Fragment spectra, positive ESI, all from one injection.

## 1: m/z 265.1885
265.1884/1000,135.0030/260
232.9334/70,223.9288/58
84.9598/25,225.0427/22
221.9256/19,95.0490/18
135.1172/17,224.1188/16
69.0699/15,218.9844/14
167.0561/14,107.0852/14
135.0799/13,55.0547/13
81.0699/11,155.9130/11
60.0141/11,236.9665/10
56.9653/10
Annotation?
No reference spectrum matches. Formula: undetermined. Small ions: 69.0699 C5H9+, 55.0547 C4H7+. Retention 228 s.

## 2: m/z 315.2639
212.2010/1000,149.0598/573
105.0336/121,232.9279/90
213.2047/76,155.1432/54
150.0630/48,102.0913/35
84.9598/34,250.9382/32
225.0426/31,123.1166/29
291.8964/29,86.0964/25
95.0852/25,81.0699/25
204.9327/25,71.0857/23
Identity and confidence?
[M+H]+ of C17H34N2O3; best candidate, uncertain: 2-[3-(decanoylamino)propyl-dimethylazaniumyl]acetate, CCCCCCCCCC(=O)NCCC[N+](C)(C)CC(=O)[O-]. This scan alone may not settle the call. Retention 256 s.
Annotated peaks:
  212.2010: C13H26NO+
  155.1432: C10H19O+
  149.0598: C9H9O2+
  105.0336: C7H5O+
Chance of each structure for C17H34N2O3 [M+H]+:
  2-[3-(decanoylamino)propyl-dimethylazaniumyl]acetate, CCCCCCCCCC(=O)NCCC[N+](C)(C)CC(=O)[O-] 0.61
  other 0.39

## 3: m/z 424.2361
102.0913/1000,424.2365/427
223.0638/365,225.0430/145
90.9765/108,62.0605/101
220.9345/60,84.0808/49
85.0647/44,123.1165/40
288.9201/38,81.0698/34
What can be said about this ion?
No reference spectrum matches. Ranked ion formulas (unconfirmed): C19H38NO7S+ 0.37. Small ions: 102.0913 C5H12NO+, 62.0605 C2H8NO+. Retention 274 s.

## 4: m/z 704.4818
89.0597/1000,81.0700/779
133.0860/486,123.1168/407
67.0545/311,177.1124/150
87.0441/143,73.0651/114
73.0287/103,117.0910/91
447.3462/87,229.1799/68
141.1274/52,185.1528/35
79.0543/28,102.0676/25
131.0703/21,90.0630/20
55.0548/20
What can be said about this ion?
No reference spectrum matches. Formula: undetermined. Small ions: 133.0860 C6H13O3+, 123.1168 C9H15+, 117.0910 C6H13O2+, 89.0597 C4H9O2+, 87.0441 C4H7O2+, 81.0700 C6H9+, 73.0651 C4H9O+, 73.0287 C3H5O2+, 67.0545 C5H7+. Commonly read as 133.0860 (polyethylene glycol unit), 89.0597 (polyethylene glycol unit), though other structures fit. Retention 278 s.

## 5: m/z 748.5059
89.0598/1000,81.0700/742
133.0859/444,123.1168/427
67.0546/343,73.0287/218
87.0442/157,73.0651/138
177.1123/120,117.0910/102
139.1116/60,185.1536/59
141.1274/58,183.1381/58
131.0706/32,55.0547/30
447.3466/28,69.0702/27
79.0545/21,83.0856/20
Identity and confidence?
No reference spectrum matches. Ranked ion formulas (unconfirmed): C35H74NO15+ 0.26. Small ions: 123.1168 C9H15+, 89.0598 C4H9O2+, 87.0442 C4H7O2+, 81.0700 C6H9+, 73.0651 C4H9O+, 73.0287 C3H5O2+, 67.0546 C5H7+. Commonly read as 89.0598 (polyethylene glycol unit), though other structures fit. Retention 280 s.

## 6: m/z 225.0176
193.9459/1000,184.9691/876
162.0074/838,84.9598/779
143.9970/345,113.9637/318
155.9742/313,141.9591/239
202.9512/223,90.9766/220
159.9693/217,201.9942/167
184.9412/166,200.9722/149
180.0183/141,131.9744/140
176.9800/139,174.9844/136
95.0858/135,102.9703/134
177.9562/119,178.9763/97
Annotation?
Likely inorganic or metal-containing ion. Retention 292 s.

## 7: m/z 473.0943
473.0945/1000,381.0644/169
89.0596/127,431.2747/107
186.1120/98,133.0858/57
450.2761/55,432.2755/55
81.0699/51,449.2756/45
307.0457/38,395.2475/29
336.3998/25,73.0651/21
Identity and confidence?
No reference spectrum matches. Formula: undetermined. Small ions: 89.0596 C4H9O2+, 81.0699 C6H9+, 73.0651 C4H9O+. Commonly read as 89.0596 (polyethylene glycol unit), though other structures fit. Retention 295 s.

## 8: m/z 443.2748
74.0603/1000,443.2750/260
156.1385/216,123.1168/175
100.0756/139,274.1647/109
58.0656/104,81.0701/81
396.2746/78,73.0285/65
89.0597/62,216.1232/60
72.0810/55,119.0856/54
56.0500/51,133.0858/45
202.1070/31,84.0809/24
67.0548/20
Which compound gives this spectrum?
C22H39N2O7+; most likely C22H38N2O7 as [M+H]+. No structure assigned. Retention 297 s.
Annotated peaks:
  443.2750: precursor
  274.1647: C13H24NO5+
  216.1232: C10H18NO4+
  156.1385: C9H18NO+
  133.0858: C6H13O3+
  123.1168: C9H15+
  119.0856: C9H11+
  100.0756: C5H10NO+
  89.0597: C4H9O2+
  81.0701: C6H9+
  74.0603: C3H8NO+
  73.0285: C3H5O2+
  72.0810: C4H10N+
  58.0656: C3H8N+
  56.0500: C3H6N+

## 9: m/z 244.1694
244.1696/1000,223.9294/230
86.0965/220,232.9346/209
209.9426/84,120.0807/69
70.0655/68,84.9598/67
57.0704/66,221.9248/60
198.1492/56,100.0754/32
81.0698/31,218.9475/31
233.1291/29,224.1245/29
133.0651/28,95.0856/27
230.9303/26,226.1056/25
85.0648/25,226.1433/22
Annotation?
Best ion formula, uncertain: C16H22NO+. Retention 302 s.

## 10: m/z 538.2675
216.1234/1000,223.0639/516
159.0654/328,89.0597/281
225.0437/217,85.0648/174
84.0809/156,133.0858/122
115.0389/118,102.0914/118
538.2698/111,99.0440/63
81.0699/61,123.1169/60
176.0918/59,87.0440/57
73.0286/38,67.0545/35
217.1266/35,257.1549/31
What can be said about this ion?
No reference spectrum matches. Formula: undetermined. Small ions: 123.1169 C9H15+, 115.0389 C5H7O3+, 102.0914 C5H12NO+, 89.0597 C4H9O2+, 87.0440 C4H7O2+, 85.0648 C5H9O+, 84.0809 C5H10N+, 81.0699 C6H9+. Commonly read as 89.0597 (polyethylene glycol unit), 84.0809 (lysine or pipecolate immonium), though other structures fit. Retention 306 s.

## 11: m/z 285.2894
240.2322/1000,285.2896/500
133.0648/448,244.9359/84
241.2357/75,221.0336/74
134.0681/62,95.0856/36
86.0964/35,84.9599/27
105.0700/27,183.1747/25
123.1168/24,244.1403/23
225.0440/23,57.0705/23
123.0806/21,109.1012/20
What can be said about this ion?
[M+H]+ of C17H36N2O; probably N-[3-(Dimethylamino)propyl]dodecanamide, CCCCCCCCCCCC(=O)NCCCN(C)C or a near isomer. Retention 312 s.
Annotated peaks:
  285.2896: precursor
  240.2322: C15H30NO+ loss of C2H7N
Chance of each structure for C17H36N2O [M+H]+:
  N-[3-(Dimethylamino)propyl]dodecanamide, CCCCCCCCCCCC(=O)NCCCN(C)C 0.82
  other 0.18

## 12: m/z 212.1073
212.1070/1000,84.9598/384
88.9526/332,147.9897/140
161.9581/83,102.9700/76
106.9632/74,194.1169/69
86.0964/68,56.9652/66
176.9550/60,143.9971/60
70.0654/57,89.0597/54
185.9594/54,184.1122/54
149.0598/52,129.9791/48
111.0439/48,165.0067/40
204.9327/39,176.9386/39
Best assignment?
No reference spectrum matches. Formula: undetermined. Neutral losses: CO to 184.1122. Small ions: 89.0597 C4H9O2+, 86.0964 C5H12N+. Commonly read as 86.0964 (leucine or isoleucine immonium), though other structures fit. Retention 321 s.

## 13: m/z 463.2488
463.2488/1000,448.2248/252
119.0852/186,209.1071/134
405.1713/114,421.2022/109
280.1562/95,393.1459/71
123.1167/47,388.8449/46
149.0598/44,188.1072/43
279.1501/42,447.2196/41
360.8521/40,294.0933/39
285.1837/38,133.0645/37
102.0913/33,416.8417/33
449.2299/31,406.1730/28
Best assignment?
Best ion formula, uncertain: C30H31N4O+. This scan alone may not settle the call. Retention 326 s.
Annotated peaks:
  463.2488: precursor
  448.2248: C29H28N4O+•
  447.2196: C29H27N4O+ loss of CH4
  421.2022: C27H25N4O+ loss of C3H6
  405.1713: C26H21N4O+ loss of C4H10
  285.1837: C17H23N3O+•
  280.1562: C18H20N2O+•
  279.1501: C18H19N2O+
  209.1071: C14H13N2+
  188.1072: C12H14NO+
  133.0645: C9H9O+
  123.1167: C9H15+
  119.0852: C9H11+
  102.0913: C5H12NO+

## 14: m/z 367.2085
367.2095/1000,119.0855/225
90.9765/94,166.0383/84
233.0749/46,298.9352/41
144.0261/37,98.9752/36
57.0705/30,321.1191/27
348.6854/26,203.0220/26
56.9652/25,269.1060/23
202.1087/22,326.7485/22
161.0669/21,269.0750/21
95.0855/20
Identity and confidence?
Composition C18H32NaO6+; not identified further. This scan alone may not settle the call. Retention 329 s.

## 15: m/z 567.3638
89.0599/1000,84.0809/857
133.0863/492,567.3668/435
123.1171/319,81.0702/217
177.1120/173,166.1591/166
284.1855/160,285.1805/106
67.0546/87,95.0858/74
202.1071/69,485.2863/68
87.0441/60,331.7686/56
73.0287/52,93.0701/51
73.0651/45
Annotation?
Best ion formula, uncertain: C30H51N2O8+. Retention 333 s.
Annotated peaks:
  567.3668: precursor
  485.2863: C24H41N2O8+ loss of C6H10
  285.1805: C14H25N2O4+
  284.1855: C15H26NO4+
  202.1071: C9H16NO4+
  166.1591: C11H20N+
  123.1171: C9H15+
  95.0858: C7H11+
  93.0701: C7H9+
  87.0441: C4H7O2+
  84.0809: C5H10N+
  81.0702: C6H9+
  73.0651: C4H9O+
  73.0287: C3H5O2+
  67.0546: C5H7+

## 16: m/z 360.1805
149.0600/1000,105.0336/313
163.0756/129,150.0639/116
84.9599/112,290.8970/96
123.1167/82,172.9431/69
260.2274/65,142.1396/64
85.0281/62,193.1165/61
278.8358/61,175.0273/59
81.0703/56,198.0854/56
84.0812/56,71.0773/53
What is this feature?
Best ion formula, uncertain: C20H26NO5+. Retention 344 s.
Annotated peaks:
  163.0756: C10H11O2+
  149.0600: C9H9O2+
  123.1167: C9H15+
  105.0336: C7H5O+
  85.0281: C4H5O2+
  84.0812: C5H10N+
  81.0703: C6H9+

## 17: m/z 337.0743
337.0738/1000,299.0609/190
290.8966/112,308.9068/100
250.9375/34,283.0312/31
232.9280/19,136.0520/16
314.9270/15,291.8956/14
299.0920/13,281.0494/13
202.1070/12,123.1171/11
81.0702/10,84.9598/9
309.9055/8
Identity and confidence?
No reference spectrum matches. Formula: undetermined. Small ions: 123.1171 C9H15+, 81.0702 C6H9+. Retention 347 s.

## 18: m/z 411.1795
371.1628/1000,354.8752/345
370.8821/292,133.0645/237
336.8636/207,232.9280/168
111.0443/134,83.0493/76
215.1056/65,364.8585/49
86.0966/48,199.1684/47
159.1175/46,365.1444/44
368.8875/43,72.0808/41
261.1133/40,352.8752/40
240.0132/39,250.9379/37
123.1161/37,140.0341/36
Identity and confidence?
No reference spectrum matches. Formula: undetermined. Small ions: 111.0443 C6H7O2+, 83.0493 C5H7O+. Retention 351 s.

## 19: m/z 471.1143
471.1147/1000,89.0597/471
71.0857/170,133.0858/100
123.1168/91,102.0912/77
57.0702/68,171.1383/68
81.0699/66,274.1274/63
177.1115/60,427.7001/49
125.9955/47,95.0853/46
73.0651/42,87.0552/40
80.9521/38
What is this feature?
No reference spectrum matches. Ranked ion formulas (unconfirmed): C21H19N4O9+ 0.18; C13H23N6O11S+ 0.09. Small ions: 171.1383 C10H19O2+, 123.1168 C9H15+, 95.0853 C7H11+, 89.0597 C4H9O2+, 87.0552 C3H7N2O+, 81.0699 C6H9+, 73.0651 C4H9O+, 71.0857 C5H11+, 57.0702 C4H9+. Commonly read as 89.0597 (polyethylene glycol unit), though other structures fit. Retention 351 s.

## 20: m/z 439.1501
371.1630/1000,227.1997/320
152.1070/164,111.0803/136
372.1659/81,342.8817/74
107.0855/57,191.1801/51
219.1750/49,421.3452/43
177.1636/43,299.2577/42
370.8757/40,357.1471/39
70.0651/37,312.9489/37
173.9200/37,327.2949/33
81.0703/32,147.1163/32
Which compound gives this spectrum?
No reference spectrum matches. Formula: undetermined. Small ions: 152.1070 C9H14NO+, 107.0855 C8H11+. Retention 352 s.

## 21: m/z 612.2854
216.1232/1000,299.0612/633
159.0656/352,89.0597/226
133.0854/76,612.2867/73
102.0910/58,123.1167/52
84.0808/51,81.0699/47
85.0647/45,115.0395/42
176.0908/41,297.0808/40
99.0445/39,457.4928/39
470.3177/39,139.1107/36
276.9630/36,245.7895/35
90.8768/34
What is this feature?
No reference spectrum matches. Formula: undetermined. Small ions: 123.1167 C9H15+, 89.0597 C4H9O2+, 84.0808 C5H10N+. Commonly read as 89.0597 (polyethylene glycol unit), though other structures fit. Retention 355 s.

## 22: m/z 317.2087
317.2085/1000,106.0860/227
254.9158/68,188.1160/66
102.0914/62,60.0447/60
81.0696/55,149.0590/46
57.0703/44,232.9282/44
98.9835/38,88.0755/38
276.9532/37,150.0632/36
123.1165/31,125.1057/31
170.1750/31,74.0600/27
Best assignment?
Composition C18H30NaO3+; not identified further. This ion alone may not settle the call. Retention 358 s.

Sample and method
Acquired on: Q Exactive
Study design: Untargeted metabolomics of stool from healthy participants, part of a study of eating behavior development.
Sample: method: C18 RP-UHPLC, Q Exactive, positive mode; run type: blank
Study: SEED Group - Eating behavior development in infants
Keywords: Metabolomics
